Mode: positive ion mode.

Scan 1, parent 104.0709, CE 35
(104.0710, 82) (precursor)
(86.0606, 100) (C4H8NO+)
(58.0659, 19) (C3H8N+)
(57.0343, 14) (C3H5O+)
Tentatively 3-aminoisobutanoic acid, CC(CN)C(=O)O (C4H9NO2, [M+H]+). Elutes at 1085 s.
Chance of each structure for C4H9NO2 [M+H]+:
- 62% 3-aminoisobutanoic acid, CC(CN)C(=O)O
- 38% something else

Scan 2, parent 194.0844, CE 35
(194.0845, 100) (precursor)
(147.0800, 10)
(141.0217, 5)
(135.0434, 11)
(123.0110, 30) (C3H7O3S+)
(87.0445, 10) (C4H7O2+)
(72.0814, 56) (C4H10N+)
(71.0734, 3)
(59.0500, 3) (C3H7O+)
(58.0657, 2)
Ion formula probably C7H16NO3S+. Elutes at 1077 s.

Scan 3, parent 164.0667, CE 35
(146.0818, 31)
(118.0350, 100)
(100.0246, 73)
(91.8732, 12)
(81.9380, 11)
Reads as magnesium adduct ion (MgC6H10N3O+). Elutes at 1092 s.

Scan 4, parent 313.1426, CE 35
(193.1338, 4)
(176.0277, 2)
(167.0353, 2)
(154.8636, 2)
(149.0233, 43) (C8H5O3+)
(144.9275, 12)
(91.0547, 100) (C7H7+)
(91.0333, 2)
Likely Benzyl butyl phthalate, CCCCOC(=O)c1ccccc1C(=O)OCc1ccccc1 or a close isomer (C19H20O4, [M+H]+). Elutes at 1089 s.
Chance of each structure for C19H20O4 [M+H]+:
- 85% Benzyl butyl phthalate, CCCCOC(=O)c1ccccc1C(=O)OCc1ccccc1
- 15% something else

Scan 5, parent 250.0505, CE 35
(250.0529, 74) (precursor)
(198.3910, 22)
(160.9671, 100) (C3H6KO3S+)
(126.9331, 18)
(56.8039, 18)
(50.5110, 15)
Ion formula C7H17KNO4S+; adduct and structure open. This ion alone may not settle the call. Elutes at 1092 s.

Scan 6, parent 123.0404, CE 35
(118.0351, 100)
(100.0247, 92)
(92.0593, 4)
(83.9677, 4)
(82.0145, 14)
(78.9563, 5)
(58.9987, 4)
Reads as magnesium adduct ion (MgC4H7N2O+). Elutes at 1081 s.

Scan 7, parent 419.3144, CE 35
(253.7573, 7)
(149.0233, 100) (C8H5O3+)
(88.8686, 6)
(85.1017, 34) (C6H13+)
(83.0758, 6)
(71.0862, 53) (C5H11+)
(60.9844, 6)
(57.0706, 15) (C4H9+)
(56.9329, 5)
(55.9737, 5)
Ion C26H43O4+, likely [M+H]+ of C26H42O4; structure open. Elutes at 1088 s.
Chance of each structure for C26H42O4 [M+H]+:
- 30% Diisononyl phthalate, CC(C)CCCCCCOC(=O)c1ccccc1C(=O)OCCCCCCC(C)C
- 5% Bis(3,5,5-trimethylhexyl) phthalate, CC(CCOC(=O)c1ccccc1C(=O)OCCC(C)CC(C)(C)C)CC(C)(C)C
- 3% bis(2,4-dimethylheptyl) benzene-1,2-dicarboxylate, CCCC(C)CC(C)COC(=O)c1ccccc1C(=O)OCC(C)CC(C)CCC
- 62% something else

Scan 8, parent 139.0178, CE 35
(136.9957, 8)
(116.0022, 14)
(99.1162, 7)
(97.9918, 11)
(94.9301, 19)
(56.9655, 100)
Reads as inorganic or metal-containing ion. A better scan would help confirm this. Elutes at 1085 s.

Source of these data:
Source: Mus musculus
Mass spectrometer: Thermo Q Exactive Orbitrap
Study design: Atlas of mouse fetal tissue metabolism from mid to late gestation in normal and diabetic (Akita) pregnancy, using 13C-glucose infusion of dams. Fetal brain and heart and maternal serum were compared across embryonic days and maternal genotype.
Material: fetal brain
Genotype: wild type dam
Treatment: 13C-glucose infusion of dam for 3 hours
Health: normal pregnancy (euglycemic)
Time: embryonic day 10
Title: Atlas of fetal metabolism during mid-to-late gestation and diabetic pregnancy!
